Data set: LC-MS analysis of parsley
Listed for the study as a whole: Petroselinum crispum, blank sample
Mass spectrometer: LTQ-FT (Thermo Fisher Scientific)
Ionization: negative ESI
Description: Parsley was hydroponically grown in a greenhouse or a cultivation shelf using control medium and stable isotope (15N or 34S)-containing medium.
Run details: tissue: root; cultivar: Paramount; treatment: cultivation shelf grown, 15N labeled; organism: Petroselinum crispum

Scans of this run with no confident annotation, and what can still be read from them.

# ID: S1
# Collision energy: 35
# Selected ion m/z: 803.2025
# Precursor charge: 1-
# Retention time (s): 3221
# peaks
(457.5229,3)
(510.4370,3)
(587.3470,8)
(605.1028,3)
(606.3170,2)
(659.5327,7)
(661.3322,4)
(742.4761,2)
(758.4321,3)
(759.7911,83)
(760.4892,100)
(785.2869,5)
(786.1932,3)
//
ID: Tentative composition C37H39O20-. This scan alone may not settle the call. Some main peaks are unassigned, so the spectrum may be mixed.

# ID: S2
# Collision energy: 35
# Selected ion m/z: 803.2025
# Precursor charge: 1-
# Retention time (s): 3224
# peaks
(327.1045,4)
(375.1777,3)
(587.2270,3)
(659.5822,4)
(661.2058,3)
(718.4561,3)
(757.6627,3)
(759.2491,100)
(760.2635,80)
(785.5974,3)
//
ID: Tentative composition C37H39O20-. This scan alone may not settle the call. Some main peaks are unassigned, so the spectrum may be mixed.

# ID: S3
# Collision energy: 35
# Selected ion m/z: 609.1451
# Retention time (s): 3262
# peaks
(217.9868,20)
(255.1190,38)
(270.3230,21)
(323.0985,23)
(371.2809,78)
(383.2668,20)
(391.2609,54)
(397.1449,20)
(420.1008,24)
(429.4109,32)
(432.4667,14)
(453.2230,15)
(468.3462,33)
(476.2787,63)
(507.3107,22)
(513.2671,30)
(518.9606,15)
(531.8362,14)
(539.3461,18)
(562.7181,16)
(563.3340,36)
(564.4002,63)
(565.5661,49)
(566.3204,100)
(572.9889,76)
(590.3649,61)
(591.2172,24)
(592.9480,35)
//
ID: Tentative composition C27H29O16-. Some main peaks are unassigned, so the spectrum may be mixed.

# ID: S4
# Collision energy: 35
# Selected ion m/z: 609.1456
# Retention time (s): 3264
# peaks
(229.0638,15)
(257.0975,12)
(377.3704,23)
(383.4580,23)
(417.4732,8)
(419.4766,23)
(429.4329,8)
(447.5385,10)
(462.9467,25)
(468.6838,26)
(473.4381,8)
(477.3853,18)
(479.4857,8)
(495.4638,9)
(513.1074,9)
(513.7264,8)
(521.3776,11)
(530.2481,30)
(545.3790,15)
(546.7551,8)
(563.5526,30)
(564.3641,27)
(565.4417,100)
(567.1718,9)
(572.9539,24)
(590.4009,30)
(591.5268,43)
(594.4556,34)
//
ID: Tentative composition C27H29O16-. Some main peaks are unassigned, so the spectrum may be mixed.

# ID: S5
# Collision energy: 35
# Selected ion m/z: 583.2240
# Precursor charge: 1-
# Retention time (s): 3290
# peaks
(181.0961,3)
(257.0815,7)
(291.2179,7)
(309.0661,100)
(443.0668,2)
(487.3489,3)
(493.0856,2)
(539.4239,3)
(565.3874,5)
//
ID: Tentative composition C24H39O16-.

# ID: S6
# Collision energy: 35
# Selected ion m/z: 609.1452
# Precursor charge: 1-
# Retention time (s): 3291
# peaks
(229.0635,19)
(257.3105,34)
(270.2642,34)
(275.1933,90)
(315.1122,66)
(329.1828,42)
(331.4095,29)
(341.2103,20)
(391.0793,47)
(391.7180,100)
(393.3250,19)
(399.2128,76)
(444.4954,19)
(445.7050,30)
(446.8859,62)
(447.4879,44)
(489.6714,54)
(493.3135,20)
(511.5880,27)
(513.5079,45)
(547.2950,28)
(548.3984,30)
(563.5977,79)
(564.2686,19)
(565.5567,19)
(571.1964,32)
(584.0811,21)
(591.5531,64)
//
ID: Tentative composition C27H29O16-. This scan alone may not settle the call. Some main peaks are unassigned, so the spectrum may be mixed.

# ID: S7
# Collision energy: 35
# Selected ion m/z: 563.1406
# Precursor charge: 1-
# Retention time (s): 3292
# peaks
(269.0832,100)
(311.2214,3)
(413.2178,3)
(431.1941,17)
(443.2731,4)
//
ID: Tentative composition C26H27O14-. The spectrum may be mixed.
Peaks: 269.0832: C16H13O4-
Possible structures for C25H26O12 [M+HCOO]- (probability): 6'-Malonyl-3-Glu Medicarpin (NMR), COc1ccc2c(c1)OC1c3ccc(OC4OC(COC(=O)CC(=O)O)C(O)C(O)C4O)cc3OCC21: 28%; other: 72%

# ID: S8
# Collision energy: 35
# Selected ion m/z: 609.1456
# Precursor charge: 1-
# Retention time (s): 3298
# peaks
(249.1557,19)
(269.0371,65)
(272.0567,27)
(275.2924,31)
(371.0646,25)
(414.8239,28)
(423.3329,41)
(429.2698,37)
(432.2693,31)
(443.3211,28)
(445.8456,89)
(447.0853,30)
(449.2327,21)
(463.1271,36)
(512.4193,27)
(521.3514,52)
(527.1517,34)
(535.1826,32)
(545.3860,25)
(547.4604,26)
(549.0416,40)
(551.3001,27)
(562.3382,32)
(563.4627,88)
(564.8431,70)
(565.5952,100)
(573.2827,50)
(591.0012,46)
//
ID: Composition C27H29O16-; not identified further. Some main peaks are unassigned, so the spectrum may be mixed.

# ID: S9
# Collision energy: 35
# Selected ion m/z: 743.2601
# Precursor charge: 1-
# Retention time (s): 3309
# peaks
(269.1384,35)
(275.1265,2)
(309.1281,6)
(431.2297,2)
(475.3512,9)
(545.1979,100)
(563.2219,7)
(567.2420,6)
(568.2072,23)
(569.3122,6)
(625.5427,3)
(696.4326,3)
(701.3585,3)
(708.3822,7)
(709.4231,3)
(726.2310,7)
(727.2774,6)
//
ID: Formula candidates: C35H43N4O12S- (68% of fragment height).

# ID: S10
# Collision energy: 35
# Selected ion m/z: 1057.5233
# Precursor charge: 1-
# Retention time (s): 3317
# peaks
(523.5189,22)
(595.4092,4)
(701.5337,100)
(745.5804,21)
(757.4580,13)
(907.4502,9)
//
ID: Tentative composition C52H81O22-.
Peaks: 757.4580: C36H69O16-; 907.4502: C50H67O15-
Possible structures for C52H82O22 [M-H]- (probability): CC1OC(OC2C(OC(=O)C34CCC(C)(C)CC3C3=CCC5C6(C)CCC(OC7OC(C(=O)O)C(O)C(O)C7O)C(C)(C)C6CCC5(C)C3(C)CC4O)OCC(O)C2O)C(O)C(O)C1OC1OCC(O)C(O)C1O: 22%; CC1(C)CCC2(C(=O)OC3OC(CO)C(O)C(O)C3O)CCC3(C)C(=CCC4C5(C)CCC(OC6OC(C(=O)O)C(OC7OC(CO)C(O)C7O)C(OC7OC(CO)C(O)C7O)C6O)C(C)(C)C5CCC43C)C2C1: 10%; CC1(C)CCC2(C(=O)OC3OC(CO)C(O)C(O)C3O)CCC3(C)C(=CCC4C5(C)CCC(OC6OC(C(=O)O)C(O)C(OC7OCC(O)C(O)C7O)C6OC6OCC(O)C(O)C6O)C(C)(C)C5CCC43C)C2C1: 7%; other: 61%

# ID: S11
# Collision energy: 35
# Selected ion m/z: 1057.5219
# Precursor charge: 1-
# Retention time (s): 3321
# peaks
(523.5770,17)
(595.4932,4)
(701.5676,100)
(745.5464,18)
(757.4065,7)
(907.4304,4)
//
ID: Tentative composition C52H81O22-.
Peaks: 757.4065: C31H65O20-; 907.4304: C46H67O18-
Possible structures for C52H82O22 [M-H]- (probability): CC1(C)CCC2(C(=O)OC3OC(CO)C(O)C(O)C3O)CCC3(C)C(=CCC4C5(C)CCC(OC6OC(C(=O)O)C(OC7OC(CO)C(O)C7O)C(OC7OC(CO)C(O)C7O)C6O)C(C)(C)C5CCC43C)C2C1: 22%; CC1OC(OC2C(OC(=O)C34CCC(C)(C)CC3C3=CCC5C6(C)CCC(OC7OC(C(=O)O)C(O)C(O)C7O)C(C)(C)C6CCC5(C)C3(C)CC4O)OCC(O)C2O)C(O)C(O)C1OC1OCC(O)C(O)C1O: 10%; CC1(C)CCC2(C(=O)OC3OC(CO)C(O)C(O)C3O)CCC3(C)C(=CCC4C5(C)CCC(OC6OC(C(=O)O)C(O)C(OC7OCC(O)C(O)C7O)C6OC6OCC(O)C(O)C6O)C(C)(C)C5CCC43C)C2C1: 7%; other: 61%

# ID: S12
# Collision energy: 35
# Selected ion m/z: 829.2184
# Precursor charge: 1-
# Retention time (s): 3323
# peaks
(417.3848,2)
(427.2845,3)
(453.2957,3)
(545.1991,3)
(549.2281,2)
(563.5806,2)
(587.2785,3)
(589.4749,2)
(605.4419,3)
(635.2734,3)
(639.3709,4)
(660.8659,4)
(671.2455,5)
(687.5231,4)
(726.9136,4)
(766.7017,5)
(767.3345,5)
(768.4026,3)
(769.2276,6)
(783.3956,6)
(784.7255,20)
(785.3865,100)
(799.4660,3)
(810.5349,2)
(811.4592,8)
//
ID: Tentative composition C39H41O20-. This scan alone may not settle the call. Some main peaks are unassigned, so the spectrum may be mixed.

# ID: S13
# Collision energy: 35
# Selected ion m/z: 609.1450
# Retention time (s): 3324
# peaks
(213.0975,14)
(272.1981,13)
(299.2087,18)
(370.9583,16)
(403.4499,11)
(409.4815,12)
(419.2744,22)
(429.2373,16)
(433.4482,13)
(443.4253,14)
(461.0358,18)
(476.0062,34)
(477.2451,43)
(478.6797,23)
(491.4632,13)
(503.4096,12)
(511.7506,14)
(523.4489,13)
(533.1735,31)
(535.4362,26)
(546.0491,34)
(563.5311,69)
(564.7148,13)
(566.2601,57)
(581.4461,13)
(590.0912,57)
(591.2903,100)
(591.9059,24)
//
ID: Tentative composition C27H29O16-. Some main peaks are unassigned, so the spectrum may be mixed.

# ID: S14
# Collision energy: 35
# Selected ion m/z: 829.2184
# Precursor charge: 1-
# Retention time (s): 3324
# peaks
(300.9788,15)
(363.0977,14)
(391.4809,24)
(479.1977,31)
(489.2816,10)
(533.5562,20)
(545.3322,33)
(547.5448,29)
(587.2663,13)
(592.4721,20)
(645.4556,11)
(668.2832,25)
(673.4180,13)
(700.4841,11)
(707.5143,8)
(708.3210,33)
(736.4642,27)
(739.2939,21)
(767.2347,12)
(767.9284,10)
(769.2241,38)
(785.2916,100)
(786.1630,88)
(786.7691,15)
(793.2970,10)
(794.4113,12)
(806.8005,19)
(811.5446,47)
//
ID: Tentative composition C39H41O20-. Some main peaks are unassigned, so the spectrum may be mixed.

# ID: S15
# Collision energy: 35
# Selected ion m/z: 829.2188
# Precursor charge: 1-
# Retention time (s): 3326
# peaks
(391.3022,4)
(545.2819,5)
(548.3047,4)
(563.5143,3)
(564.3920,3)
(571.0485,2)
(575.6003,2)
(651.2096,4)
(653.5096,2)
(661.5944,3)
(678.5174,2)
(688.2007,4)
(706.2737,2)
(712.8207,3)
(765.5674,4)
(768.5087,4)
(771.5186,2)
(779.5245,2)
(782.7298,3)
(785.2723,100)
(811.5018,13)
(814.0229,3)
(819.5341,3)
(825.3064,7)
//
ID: Tentative composition C39H41O20-. Some main peaks are unassigned, so the spectrum may be mixed.

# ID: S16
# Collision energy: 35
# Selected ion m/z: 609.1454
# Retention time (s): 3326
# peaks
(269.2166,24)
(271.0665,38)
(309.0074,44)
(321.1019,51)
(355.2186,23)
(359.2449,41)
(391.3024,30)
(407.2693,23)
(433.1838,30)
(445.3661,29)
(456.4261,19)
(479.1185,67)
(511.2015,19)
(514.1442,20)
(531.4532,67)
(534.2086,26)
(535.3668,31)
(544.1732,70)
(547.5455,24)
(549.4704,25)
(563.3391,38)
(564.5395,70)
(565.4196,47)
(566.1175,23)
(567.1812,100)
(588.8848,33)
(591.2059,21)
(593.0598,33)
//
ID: Composition C27H29O16-; not identified further. Some main peaks are unassigned, so the spectrum may be mixed.

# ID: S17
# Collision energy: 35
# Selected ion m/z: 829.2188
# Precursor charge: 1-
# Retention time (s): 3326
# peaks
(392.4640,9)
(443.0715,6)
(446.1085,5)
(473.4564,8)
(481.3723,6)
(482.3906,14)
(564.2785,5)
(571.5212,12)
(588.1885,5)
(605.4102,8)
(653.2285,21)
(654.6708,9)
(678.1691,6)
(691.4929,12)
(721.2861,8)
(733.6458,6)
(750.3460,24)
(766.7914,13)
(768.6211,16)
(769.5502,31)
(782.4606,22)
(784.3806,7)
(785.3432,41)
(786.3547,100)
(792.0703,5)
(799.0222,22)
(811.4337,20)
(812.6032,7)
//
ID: Tentative composition C39H41O20-. This scan alone may not settle the call. Some main peaks are unassigned, so the spectrum may be mixed.

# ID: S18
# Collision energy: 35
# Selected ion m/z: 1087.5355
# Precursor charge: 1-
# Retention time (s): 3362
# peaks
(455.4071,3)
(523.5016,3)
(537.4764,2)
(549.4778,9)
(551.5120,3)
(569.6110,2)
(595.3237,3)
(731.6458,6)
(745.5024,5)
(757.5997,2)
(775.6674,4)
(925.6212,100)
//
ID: Tentative composition C53H83O23-. Another ion of the same compound would help confirm this. Some main peaks are unassigned, so the spectrum may be mixed.

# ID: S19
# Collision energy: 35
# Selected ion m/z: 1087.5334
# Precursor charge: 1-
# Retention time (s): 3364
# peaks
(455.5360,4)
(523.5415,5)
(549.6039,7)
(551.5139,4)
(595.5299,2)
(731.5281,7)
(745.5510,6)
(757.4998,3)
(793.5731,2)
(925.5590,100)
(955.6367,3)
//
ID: Tentative composition C53H83O23-. Another ion of the same compound would help confirm this.
